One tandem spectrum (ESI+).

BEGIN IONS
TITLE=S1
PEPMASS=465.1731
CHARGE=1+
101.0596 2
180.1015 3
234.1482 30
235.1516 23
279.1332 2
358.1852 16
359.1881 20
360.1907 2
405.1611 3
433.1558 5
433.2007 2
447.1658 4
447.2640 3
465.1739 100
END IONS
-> Fragments with one fitting formula: 101.0596 C5H9O2+. No formula scored well. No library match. RT 285 s.

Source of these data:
Source given for the study: environmental samples
MS platform: LTQ Orbitrap Elite
Preparation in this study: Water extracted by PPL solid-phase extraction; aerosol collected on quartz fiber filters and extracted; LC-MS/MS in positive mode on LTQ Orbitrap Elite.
Site: Imperial Beach
Material: seawater or river water
Latitude and longitude as deposited: 32.58 N, 117.14 W
Extract: PPL solid-phase extraction
Setting: pier ocean water
Method: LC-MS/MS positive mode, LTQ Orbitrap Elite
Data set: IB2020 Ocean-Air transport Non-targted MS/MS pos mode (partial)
